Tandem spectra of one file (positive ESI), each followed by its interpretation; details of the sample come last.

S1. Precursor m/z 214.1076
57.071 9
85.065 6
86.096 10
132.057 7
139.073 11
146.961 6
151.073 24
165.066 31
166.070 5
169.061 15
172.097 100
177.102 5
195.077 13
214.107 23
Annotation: Ion C10H16NO4+, likely [M+H]+ of C10H15NO4; structure open. Retention 0.6 min.
Annotated peaks: m/z 57.071 C4H9+ | m/z 85.065 C5H9O+ | m/z 86.096 C5H12N+ | m/z 172.097 C8H14NO3+ | m/z 214.107 C10H16NO4+ (precursor)

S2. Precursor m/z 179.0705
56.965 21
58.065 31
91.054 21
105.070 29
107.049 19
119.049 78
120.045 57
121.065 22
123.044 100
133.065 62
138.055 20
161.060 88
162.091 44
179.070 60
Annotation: Ion C10H11O3+, likely [M+H]+ of C10H10O3; structure open. Retention 0.5 min.
Annotated peaks: m/z 91.054 C7H7+ | m/z 105.070 C8H9+ | m/z 107.049 C7H7O+ | m/z 119.049 C8H7O+ | m/z 121.065 C8H9O+ | m/z 123.044 C7H7O2+ | m/z 133.065 C9H9O+ | m/z 161.060 C10H9O2+ | m/z 179.070 C10H11O3+ (precursor)

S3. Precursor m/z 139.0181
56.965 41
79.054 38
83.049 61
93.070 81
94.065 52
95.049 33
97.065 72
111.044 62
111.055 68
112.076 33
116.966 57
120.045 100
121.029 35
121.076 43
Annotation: No confident formula. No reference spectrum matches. Retention 0.7 min.

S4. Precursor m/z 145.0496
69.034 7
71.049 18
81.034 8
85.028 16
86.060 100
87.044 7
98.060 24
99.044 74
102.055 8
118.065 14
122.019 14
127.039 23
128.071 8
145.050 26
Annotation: The ion is C6H9O4+. Retention 0.4 min.

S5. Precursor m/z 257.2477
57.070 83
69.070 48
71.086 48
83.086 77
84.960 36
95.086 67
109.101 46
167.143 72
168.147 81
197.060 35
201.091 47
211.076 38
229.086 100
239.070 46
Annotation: Tentative composition C16H33O2+. This scan alone may not settle the call. Retention 0.2 min.

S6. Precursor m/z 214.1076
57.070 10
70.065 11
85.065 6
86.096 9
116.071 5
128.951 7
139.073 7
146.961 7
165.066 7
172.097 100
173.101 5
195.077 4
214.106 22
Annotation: Ion C10H16NO4+, likely [M+H]+ of C10H15NO4; structure open. Retention 0.3 min.
Annotated peaks: m/z 57.070 C4H9+ | m/z 70.065 C4H8N+ | m/z 85.065 C5H9O+ | m/z 86.096 C5H12N+ | m/z 116.071 C5H10NO2+ | m/z 172.097 C8H14NO3+ | m/z 214.106 C10H16NO4+ (precursor)

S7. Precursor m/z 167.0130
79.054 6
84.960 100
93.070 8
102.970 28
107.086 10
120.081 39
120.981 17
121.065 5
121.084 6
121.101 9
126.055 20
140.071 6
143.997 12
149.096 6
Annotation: Reads as calcium adduct ion (CaC5H7N2O2+). This scan alone may not settle the call. Retention 0.6 min.

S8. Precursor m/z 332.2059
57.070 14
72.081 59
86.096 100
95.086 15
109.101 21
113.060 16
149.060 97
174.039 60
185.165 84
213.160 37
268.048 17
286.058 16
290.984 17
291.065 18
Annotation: Tentative composition C16H30NO6+. This scan alone may not settle the call. Retention 0.6 min.
Annotated peaks: m/z 57.070 C4H9+ | m/z 72.081 C4H10N+ | m/z 86.096 C5H12N+ | m/z 95.086 C7H11+ | m/z 109.101 C8H13+ | m/z 113.060 C6H9O2+ | m/z 149.060 C9H9O2+ | m/z 174.039 C6H8NO5+

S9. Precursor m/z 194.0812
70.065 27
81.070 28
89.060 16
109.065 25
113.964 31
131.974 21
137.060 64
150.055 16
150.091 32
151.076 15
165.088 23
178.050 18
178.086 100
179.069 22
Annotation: The ion is C10H12NO3+. This scan alone may not settle the call. Retention 0.6 min.
Annotated peaks: m/z 70.065 C4H8N+ | m/z 81.070 C6H9+ | m/z 89.060 C4H9O2+ | m/z 109.065 C7H9O+ | m/z 137.060 C8H9O2+ | m/z 150.055 C8H8NO2+ | m/z 150.091 C9H12NO+ | m/z 151.076 C9H11O2+ | m/z 178.050 C9H8NO3+

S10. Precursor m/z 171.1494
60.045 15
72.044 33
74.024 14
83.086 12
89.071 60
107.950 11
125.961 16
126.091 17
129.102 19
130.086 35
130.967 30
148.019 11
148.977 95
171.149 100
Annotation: Tentative composition C9H19N2O+. Retention 0.7 min.

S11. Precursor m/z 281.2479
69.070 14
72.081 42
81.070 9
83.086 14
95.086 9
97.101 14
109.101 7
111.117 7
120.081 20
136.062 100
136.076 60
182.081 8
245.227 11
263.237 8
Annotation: Losses from the precursor: 2 H2O to 245.227. Fragments with one fitting formula: 111.117 C8H15+, 109.101 C8H13+, 97.101 C7H13+, 95.086 C7H11+, 83.086 C6H11+, 81.070 C6H9+, 72.081 C4H10N+, 69.070 C5H9+. No confident formula. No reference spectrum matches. Retention 0.5 min.

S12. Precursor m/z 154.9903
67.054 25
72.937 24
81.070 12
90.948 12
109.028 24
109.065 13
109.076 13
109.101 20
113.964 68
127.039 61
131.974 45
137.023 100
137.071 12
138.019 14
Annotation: Reads as iron adduct ion (FeC4H7N2O+). Retention 0.4 min.

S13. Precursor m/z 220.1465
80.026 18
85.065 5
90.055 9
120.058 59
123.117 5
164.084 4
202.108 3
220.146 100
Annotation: Ion C11H23ClNO+, likely [M+H]+ of C11H22ClNO; structure open. Retention 0.5 min.
Annotated peaks: m/z 80.026 C2H7ClN+ | m/z 85.065 C5H9O+ | m/z 120.058 C5H11ClN+ | m/z 123.117 C9H15+ | m/z 164.084 C7H15ClNO+ | m/z 220.146 C11H23ClNO+ (precursor)
Structure candidates for C11H22ClNO [M+H]+, most likely first: CC1(C)CC(O)CC(C)(C)N1CCCl (in silico) 0.18 | other 0.82

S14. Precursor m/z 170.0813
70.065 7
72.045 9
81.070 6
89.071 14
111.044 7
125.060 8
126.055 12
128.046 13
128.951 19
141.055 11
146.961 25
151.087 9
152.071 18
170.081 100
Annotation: Ion C8H12NO3+, likely [M+H]+ of C8H11NO3; structure open. Retention 0.5 min.
Annotated peaks: m/z 70.065 C4H8N+ | m/z 72.045 C3H6NO+ | m/z 81.070 C6H9+ | m/z 111.044 C6H7O2+ | m/z 125.060 C7H9O2+ | m/z 126.055 C6H8NO2+ | m/z 141.055 C7H9O3+ | m/z 152.071 C8H10NO2+ | m/z 170.081 C8H12NO3+ (precursor)
Structure candidates for C8H11NO3 [M+H]+, most likely first: 6-hydroxydopamine, NCCc1cc(O)c(O)cc1O 0.10 | 2,3,4-trimethyl-5-oxofuran-2-carboxamide, CC1=C(C)C(C)(C(N)=O)OC1=O 0.05 | O=C1CC2CN(C(=O)O)CC2C1 0.03 | other 0.82

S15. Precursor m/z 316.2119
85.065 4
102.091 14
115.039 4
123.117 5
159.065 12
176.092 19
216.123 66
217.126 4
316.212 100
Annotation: Tentatively COC(=O)CCC(=O)OCCN1C(C)(C)CC(O)CC1(C)C (C16H29NO5, [M+H]+). Retention 0.7 min.
Annotated peaks: m/z 85.065 C5H9O+ | m/z 102.091 C5H12NO+ | m/z 115.039 C5H7O3+ | m/z 123.117 C9H15+ | m/z 159.065 C7H11O4+ | m/z 176.092 C7H14NO4+ | m/z 216.123 C10H18NO4+ | m/z 316.212 C16H30NO5+ (precursor)
Structure candidates for C16H29NO5 [M+H]+, most likely first: COC(=O)CCC(=O)OCCN1C(C)(C)CC(O)CC1(C)C 0.65 | C=C(CC(=O)OC)OOCCN1C(C)(C)CC(O)CC1(C)C 0.06 | COC(=O)CCC(=O)OCCN1C(C)(C)CCC(O)C1(C)C 0.03 | other 0.26

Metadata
Source: Alternaria
MS platform: Q Exactive
Extract: ethyl acetate
Method: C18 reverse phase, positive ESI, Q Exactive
Time: 3 weeks
Material: fungal culture extract
Dataset: Chemical and Genetic Fungal Diversity
Tags: LCMS, ALTERNARIA
Repository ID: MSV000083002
